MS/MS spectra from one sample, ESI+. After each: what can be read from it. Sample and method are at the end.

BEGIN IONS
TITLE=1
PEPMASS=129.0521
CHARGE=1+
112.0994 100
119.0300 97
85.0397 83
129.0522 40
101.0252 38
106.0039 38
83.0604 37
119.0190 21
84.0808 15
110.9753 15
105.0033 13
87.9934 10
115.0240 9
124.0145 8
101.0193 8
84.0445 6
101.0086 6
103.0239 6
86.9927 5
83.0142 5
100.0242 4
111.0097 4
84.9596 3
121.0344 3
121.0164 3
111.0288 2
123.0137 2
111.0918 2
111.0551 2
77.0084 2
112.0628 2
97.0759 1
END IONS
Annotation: By mass alone: 85.0397 C3H5N2O+, 84.0445 C4H6NO+, 83.0604 C4H7N2+. tR 0.3 min.

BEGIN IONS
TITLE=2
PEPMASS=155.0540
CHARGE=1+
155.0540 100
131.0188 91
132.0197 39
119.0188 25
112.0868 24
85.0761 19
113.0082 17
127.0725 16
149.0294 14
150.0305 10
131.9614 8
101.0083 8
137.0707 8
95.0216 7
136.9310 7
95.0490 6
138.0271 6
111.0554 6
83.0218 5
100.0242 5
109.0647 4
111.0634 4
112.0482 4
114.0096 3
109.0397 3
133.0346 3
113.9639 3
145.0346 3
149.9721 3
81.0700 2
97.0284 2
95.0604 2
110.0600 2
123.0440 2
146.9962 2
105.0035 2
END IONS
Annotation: Tentative composition C3H8N4NaO2+. tR 0.4 min.

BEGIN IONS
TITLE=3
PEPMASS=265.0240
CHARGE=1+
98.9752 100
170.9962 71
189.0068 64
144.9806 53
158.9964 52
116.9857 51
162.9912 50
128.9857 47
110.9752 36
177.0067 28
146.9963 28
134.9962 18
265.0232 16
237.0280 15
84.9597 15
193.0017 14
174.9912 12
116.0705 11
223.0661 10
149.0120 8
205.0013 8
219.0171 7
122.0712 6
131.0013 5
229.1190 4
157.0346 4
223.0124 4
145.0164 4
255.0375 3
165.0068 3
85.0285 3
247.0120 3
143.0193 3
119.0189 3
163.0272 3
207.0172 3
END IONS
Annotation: Probably not a sample metabolite as such: calcium adduct ion, CaC7H13O8+. tR 0.4 min.

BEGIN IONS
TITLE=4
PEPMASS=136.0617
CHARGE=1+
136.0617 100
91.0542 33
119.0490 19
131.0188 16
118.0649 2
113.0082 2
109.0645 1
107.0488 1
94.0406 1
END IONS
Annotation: Ion formula C5H6N5+; adduct and structure open. tR 0.4 min.

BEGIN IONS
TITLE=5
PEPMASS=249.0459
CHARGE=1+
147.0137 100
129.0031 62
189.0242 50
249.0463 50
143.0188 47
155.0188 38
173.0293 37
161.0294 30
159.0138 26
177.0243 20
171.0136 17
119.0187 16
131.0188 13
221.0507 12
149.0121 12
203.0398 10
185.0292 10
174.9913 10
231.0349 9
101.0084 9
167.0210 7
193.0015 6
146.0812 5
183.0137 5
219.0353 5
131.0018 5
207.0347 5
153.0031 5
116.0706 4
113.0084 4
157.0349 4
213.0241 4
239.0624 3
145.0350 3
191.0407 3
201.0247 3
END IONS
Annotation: Precursor loses CO to 221.0507, CH2O2 to 203.0398, C2H4O2 to 189.0242, CH2O2 + H2O to 185.0292. tR 0.4 min.

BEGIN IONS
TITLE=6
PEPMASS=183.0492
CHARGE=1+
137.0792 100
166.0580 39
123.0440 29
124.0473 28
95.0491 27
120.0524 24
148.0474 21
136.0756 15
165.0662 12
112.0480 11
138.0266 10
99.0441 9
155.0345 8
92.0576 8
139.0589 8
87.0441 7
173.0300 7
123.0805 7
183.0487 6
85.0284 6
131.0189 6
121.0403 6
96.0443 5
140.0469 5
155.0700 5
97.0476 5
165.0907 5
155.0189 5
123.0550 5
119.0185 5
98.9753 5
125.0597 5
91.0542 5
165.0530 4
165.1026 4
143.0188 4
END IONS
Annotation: By mass alone: 123.0805 C8H11O+, 123.0440 C7H7O2+, 99.0441 C5H7O2+, 95.0491 C6H7O+, 85.0284 C4H5O2+. tR 0.4 min.

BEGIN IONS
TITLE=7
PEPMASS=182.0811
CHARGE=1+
136.0755 100 C8H10NO+ tyrosine immonium
182.0808 70 C9H12NO3+ precursor
165.0544 39 C9H9O3+ (loss of NH3)
123.0439 37 C7H7O2+ (loss of C2H5NO)
119.0490 22 C8H7O+ (loss of CH5NO2)
164.0704 21 C9H10NO2+ (loss of H2O)
147.0438 19 C9H7O2+ (loss of H2O + NH3)
138.0548 10 C7H8NO2+ (loss of C2H4O)
96.0443 10 C5H6NO+ (loss of C4H6O2)
87.0440 9 C4H7O2+ (loss of C5H5NO)
91.0541 8 C7H7+ benzyl/tropylium
154.0347 5
154.0861 4 C8H12NO2+ (loss of CO)
164.1068 4
95.0490 4
154.0495 4
97.0284 4
131.0186 3
86.0600 3
146.0961 3
98.0599 3
124.0756 2
121.0647 2
82.0652 2
110.0599 2
150.0912 2
177.0241 2
138.0911 2
122.0601 2
172.0458 1
122.0710 1
120.0808 1
149.0293 1
122.0968 1
END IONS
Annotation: [M+H]+ of C9H11NO3, probably Tyrosine, NC(Cc1ccc(O)cc1)C(=O)O. tR 0.4 min.
Chance of each structure for C9H11NO3 [M+H]+: 90% Tyrosine, NC(Cc1ccc(O)cc1)C(=O)O; 10% other

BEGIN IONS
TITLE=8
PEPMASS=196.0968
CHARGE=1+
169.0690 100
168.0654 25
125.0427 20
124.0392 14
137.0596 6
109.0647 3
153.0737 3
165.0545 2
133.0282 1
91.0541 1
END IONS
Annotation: Tentative composition C10H14NO3+. Some main peaks are unassigned, so the spectrum may be mixed. tR 0.4 min.

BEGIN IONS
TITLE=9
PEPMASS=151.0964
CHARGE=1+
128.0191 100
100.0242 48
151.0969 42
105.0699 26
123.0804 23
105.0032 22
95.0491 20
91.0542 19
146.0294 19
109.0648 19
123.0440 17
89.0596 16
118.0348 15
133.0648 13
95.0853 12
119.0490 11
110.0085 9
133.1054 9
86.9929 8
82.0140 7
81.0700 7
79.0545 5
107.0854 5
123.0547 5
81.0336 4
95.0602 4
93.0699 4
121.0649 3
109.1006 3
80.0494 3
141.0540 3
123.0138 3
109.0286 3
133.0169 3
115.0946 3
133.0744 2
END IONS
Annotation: Tentative composition C6H15O4+. Some main peaks are unassigned, so the spectrum may be mixed. tR 0.4 min.

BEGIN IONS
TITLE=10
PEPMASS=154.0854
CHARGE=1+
154.0861 100 C8H12NO2+ precursor
136.0756 33 C8H10NO+ (loss of H2O)
131.0188 23
110.0600 21 C6H8NO+ (loss of C2H4O)
126.0913 16 C7H12NO+ (loss of CO)
126.0549 14 C6H8NO2+ (loss of C2H4)
111.0440 14 C6H7O2+ (loss of C2H5N)
109.9587 11
108.0807 9 C7H10N+ (loss of CH2O2)
94.0651 6 C6H8N+ (loss of C2H4O2)
74.9998 6
112.0757 4 C6H10NO+ (loss of C2H2O)
149.0296 4
108.0446 4 C6H6NO+ (loss of C2H6O)
81.0701 4 C6H9+ (loss of C2H3NO2)
137.0235 4
95.0489 3 C6H7O+ (loss of C2H5NO)
149.0659 3
131.0553 3
136.0390 3
113.0083 3
109.0650 3 C7H9O+ (loss of CH3NO)
112.0393 3 C5H6NO2+ (loss of C3H6)
130.9815 3
80.0497 3 C5H6N+ (loss of C3H6O2)
110.0964 3 C7H12N+ (loss of CO2)
140.0344 2
82.0653 2 C5H8N+ (loss of C3H4O2)
96.0526 2
98.0601 2 C5H8NO+ (loss of C3H4O)
112.9669 2
84.0445 2 C4H6NO+ (loss of C4H6O)
96.0806 2 C6H10N+ (loss of C2H2O2)
86.0601 2 C4H8NO+ (loss of C4H4O)
112.0831 1
91.0541 1 C7H7+ (loss of CH5NO2)
END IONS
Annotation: Tentative composition C8H12NO2+. tR 0.4 min.

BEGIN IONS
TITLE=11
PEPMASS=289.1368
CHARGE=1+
145.0719 100 C4H9N4O2+ (loss of C4H8N4O2)
139.0501 53
133.0721 52
157.0722 44 C5H9N4O2+ (loss of C3H8N4O2)
116.0454 37 C3H6N3O2+ (loss of C5H11N5O2)
173.0122 33
191.0228 31
114.0660 28 C4H8N3O+ (loss of C4H9N5O3)
157.0604 26
102.0660 22 C3H8N3O+ (loss of C5H9N5O3)
217.1044 20 C6H13N6O3+ (loss of C2H4N2O)
90.0662 14
188.0775 12 C5H10N5O3+ (loss of C3H7N3O)
85.0396 10 C3H5N2O+
200.0774 10 C6H10N5O3+ (loss of C2H7N3O)
155.0336 10
183.0297 7
111.0441 7
186.1130 6
127.0388 5
189.0065 5
207.0171 5
229.1038 5 C7H13N6O3+ (loss of CH4N2O)
128.0707 5
154.9999 4
161.0484 4
98.0598 4
142.0857 4
128.0452 3
96.0444 3
85.0284 3
86.0966 3
END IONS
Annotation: Tentative composition C8H17N8O4+. tR 0.5 min.

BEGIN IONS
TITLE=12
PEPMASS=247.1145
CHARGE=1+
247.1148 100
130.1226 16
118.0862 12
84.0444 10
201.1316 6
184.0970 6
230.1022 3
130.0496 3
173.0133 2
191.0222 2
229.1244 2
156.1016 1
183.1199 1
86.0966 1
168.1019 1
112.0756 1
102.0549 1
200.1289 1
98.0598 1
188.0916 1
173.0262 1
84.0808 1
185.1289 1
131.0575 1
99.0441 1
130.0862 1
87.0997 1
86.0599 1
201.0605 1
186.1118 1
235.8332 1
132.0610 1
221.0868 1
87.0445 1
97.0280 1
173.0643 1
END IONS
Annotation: Tentative composition C9H20NaO6+. Another ion of the same compound would help confirm this. tR 0.5 min.

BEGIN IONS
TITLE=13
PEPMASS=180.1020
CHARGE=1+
180.1018 100 C10H14NO2+ precursor
136.0618 11
162.0912 11 C10H12NO+ (loss of H2O)
122.0599 5 C7H8NO+ (loss of C3H6O)
134.0963 4 C9H12N+ (loss of CH2O2)
137.0835 3 C8H11NO+•
131.0553 2
149.0658 2
175.0448 2
136.0754 2 C8H10NO+ (loss of C2H4O)
152.0702 1 C8H10NO2+ (loss of C2H4)
108.0807 1 C7H10N+ (loss of C3H4O2)
94.0652 1 C6H8N+ (loss of C4H6O2)
80.0495 1 C5H6N+ (loss of C5H8O2)
162.0550 1
124.0391 1 C6H6NO2+ (loss of C4H8)
148.0473 1
140.0705 1 C7H10NO2+ (loss of C3H4)
121.0886 1
87.0441 1 C4H7O2+ (loss of C6H7N)
85.0285 1 C4H5O2+ (loss of C6H9N)
110.0598 1 C6H8NO+ (loss of C4H6O)
123.0678 1
134.0600 1 C8H8NO+ (loss of C2H6O)
120.0807 1 C8H10N+ (loss of C2H4O2)
154.0714 1
157.0343 1
172.0814 1
100.0243 1
165.0786 1
END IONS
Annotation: C10H14NO2+; most likely C10H13NO2 as [M+H]+. No structure assigned. tR 0.5 min.
Chance of each structure for C10H13NO2 [M+H]+: 6% Maltoxazine, O=C1CCC2=C1N1CCCC1OC2; 4% CC(O)=C1CC(=O)C2=C1CCCN2; 90% other

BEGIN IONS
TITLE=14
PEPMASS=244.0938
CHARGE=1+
113.0345 100 C4H5N2O2+ (loss of C5H9NO3)
244.0928 98 C9H14N3O5+ precursor
182.0560 46 C7H8N3O3+ (loss of C2H6O2)
200.0663 43 C7H10N3O4+ (loss of C2H4O)
208.0967 16
226.1429 11
112.0756 11 C6H10NO+ (loss of C3H4N2O4)
100.0755 9 C5H10NO+ (loss of C4H4N2O4)
156.0401 8 C5H6N3O3+ (loss of C4H8O2)
226.1052 8
198.1489 5
87.0440 5 C4H7O2+ (loss of C5H7N3O3)
109.0645 4 C7H9O+ (loss of C2H5N3O4)
98.0597 4
186.1124 4
226.0832 4
99.0441 4
124.0758 3
127.0754 3
196.0963 3
144.1021 3
97.0283 3
184.1333 3
113.0596 3
168.1018 3
95.0491 3
154.0858 3
185.0805 3
212.1284 3
152.0704 3
136.0754 3
140.1071 2
116.0706 2
208.1333 2
88.0393 2
84.0809 2
END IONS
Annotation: Tentative composition C9H14N3O5+. A better scan would help confirm this. tR 0.5 min.

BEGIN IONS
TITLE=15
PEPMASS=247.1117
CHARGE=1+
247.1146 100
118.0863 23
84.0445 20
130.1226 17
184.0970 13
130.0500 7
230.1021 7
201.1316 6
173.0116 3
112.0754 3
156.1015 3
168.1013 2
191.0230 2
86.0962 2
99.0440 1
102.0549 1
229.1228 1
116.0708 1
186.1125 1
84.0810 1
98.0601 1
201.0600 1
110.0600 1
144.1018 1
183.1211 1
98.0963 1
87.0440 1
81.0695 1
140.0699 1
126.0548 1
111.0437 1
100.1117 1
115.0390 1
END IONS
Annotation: By mass alone: 156.1015 C8H14NO2+, 130.1226 C7H16NO+, 130.0500 C5H8NO3+, 118.0863 C5H12NO2+, 116.0708 C5H10NO2+, 112.0754 C6H10NO+, 102.0549 C4H8NO2+, 99.0440 C5H7O2+, 86.0962 C5H12N+, 84.0810 C5H10N+, 84.0445 C4H6NO+. Ranked ion formulas (unconfirmed): C10H19N2O3S+, score 0.24. tR 0.5 min.

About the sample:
Species named by the depositors: Homo sapiens
Mass spectrometer: Q Exactive
Preparation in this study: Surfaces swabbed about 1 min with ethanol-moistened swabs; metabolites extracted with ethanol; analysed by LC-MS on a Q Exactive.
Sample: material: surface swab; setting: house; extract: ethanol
Project: Homechem LCMS data
Tags: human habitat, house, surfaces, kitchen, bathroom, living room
